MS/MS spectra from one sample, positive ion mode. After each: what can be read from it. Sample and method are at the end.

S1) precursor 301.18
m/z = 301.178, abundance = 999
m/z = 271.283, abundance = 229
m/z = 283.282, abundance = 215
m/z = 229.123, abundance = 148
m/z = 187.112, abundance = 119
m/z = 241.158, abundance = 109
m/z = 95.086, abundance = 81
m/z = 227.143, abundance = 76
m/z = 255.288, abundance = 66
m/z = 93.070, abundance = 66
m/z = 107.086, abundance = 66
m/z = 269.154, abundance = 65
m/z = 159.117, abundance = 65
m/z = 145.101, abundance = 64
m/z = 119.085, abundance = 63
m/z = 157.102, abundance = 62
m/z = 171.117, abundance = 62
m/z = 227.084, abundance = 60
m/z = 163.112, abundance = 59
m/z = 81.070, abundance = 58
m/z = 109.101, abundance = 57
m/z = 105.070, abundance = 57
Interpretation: Low-mass fragments fit 171.117 C13H15+, 163.112 C11H15O+, 159.117 C12H15+, 119.085 C9H11+, 109.101 C8H13+, 107.086 C8H11+, 105.070 C8H9+, 95.086 C7H11+, 93.070 C7H9+, 81.070 C6H9+. Formula: undetermined. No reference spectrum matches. Observed at 616 s.

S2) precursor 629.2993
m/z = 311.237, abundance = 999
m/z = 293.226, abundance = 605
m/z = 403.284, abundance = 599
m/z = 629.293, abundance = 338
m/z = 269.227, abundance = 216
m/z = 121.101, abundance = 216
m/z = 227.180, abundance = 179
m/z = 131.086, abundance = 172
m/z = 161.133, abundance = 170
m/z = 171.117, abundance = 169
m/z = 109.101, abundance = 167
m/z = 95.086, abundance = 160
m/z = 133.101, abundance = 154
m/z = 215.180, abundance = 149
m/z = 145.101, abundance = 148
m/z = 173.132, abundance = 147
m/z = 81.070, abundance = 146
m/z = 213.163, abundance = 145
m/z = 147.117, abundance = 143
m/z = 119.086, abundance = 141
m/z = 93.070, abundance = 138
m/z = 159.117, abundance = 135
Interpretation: Low-mass fragments fit 173.132 C13H17+, 171.117 C13H15+, 161.133 C12H17+, 159.117 C12H15+, 147.117 C11H15+, 133.101 C10H13+, 131.086 C10H11+, 121.101 C9H13+, 119.086 C9H11+, 109.101 C8H13+, 95.086 C7H11+, 93.070 C7H9+, 81.070 C6H9+. Formula: undetermined. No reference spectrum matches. Observed at 615 s.

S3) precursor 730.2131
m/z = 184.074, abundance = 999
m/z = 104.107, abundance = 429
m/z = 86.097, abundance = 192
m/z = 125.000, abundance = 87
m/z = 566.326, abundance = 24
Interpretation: Low-mass fragments fit 104.107 C5H14NO+, 86.097 C5H12N+. Formula: undetermined. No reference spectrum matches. Observed at 611 s.

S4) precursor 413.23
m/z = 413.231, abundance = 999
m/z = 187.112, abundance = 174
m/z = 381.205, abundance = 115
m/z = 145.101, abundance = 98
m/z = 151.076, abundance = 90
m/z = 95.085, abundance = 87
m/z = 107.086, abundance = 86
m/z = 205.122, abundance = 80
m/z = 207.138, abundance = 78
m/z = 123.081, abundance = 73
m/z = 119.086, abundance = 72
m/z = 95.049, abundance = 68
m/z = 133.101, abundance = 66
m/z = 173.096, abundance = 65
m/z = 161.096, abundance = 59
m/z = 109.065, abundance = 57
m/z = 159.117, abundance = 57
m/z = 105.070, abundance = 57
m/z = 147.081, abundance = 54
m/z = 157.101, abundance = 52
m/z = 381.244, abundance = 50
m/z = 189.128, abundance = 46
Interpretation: Low-mass fragments fit 159.117 C12H15+, 133.101 C10H13+, 123.081 C8H11O+, 119.086 C9H11+, 109.065 C7H9O+, 107.086 C8H11+, 105.070 C8H9+, 95.085 C7H11+, 95.049 C6H7O+. Formula: undetermined. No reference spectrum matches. Observed at 613 s.

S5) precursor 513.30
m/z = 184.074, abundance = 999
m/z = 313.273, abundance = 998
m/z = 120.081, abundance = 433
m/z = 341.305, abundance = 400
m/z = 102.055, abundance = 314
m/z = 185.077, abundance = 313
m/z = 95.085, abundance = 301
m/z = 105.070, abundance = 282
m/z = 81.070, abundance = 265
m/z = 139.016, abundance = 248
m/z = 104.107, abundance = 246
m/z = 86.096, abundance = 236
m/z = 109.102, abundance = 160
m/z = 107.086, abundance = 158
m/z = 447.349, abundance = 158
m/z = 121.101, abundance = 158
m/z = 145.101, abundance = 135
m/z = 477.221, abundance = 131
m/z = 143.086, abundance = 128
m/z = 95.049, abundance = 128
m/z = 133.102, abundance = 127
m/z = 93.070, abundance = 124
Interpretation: Low-mass fragments fit 143.086 C11H11+, 133.102 C10H13+, 121.101 C9H13+, 120.081 C8H10N+, 109.102 C8H13+, 107.086 C8H11+, 105.070 C8H9+, 104.107 C5H14NO+, 102.055 C4H8NO2+, 95.085 C7H11+, 95.049 C6H7O+, 93.070 C7H9+, 86.096 C5H12N+, 81.070 C6H9+. Formula: undetermined. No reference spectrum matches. Observed at 614 s.

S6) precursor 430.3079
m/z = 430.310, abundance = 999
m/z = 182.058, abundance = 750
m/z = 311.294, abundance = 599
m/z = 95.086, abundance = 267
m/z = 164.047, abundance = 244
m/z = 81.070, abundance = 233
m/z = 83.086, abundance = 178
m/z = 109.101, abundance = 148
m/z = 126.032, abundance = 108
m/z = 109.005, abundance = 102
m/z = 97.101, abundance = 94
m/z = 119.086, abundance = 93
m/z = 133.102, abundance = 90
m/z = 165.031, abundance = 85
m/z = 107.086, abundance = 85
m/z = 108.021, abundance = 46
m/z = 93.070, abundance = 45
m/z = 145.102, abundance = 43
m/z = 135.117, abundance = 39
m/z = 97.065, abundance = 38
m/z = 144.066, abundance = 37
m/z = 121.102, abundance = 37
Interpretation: Low-mass fragments fit 135.117 C10H15+, 133.102 C10H13+, 119.086 C9H11+, 109.101 C8H13+, 107.086 C8H11+, 97.101 C7H13+, 97.065 C6H9O+, 95.086 C7H11+, 93.070 C7H9+, 83.086 C6H11+, 81.070 C6H9+. Formula: undetermined. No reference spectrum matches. Observed at 608 s.

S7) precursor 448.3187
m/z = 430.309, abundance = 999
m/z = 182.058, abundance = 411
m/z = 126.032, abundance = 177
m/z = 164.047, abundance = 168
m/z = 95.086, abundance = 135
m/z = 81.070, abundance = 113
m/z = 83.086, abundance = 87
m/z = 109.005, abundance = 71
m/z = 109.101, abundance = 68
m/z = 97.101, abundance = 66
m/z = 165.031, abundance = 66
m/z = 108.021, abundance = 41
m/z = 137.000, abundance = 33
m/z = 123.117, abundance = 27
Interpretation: Low-mass fragments fit 109.101 C8H13+, 97.101 C7H13+, 95.086 C7H11+, 83.086 C6H11+, 81.070 C6H9+. Formula: undetermined. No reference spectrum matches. Observed at 608 s.

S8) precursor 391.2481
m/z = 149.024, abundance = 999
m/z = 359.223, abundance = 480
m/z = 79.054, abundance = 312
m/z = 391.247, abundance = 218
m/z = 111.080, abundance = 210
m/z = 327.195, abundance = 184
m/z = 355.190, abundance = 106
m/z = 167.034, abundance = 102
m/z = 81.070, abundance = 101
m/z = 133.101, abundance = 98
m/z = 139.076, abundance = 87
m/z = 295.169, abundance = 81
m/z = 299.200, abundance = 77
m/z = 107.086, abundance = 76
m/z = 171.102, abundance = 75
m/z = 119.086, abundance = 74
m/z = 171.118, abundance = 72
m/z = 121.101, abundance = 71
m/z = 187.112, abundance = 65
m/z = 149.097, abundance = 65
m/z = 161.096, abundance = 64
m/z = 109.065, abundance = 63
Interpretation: Low-mass fragments fit 171.118 C13H15+, 171.102 C9H15O3+, 149.097 C10H13O+, 133.101 C10H13+, 121.101 C9H13+, 119.086 C9H11+, 111.080 C7H11O+, 109.065 C7H9O+, 107.086 C8H11+, 81.070 C6H9+, 79.054 C6H7+. Formula: undetermined. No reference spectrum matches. Observed at 613 s.

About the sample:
Source given for the study: environmental samples
Mass spectrometer: Q Exactive
Method: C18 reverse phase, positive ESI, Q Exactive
Material: seawater dissolved organic matter
Latitude and longitude as deposited: 34.85 N, 121.42 W
Extract: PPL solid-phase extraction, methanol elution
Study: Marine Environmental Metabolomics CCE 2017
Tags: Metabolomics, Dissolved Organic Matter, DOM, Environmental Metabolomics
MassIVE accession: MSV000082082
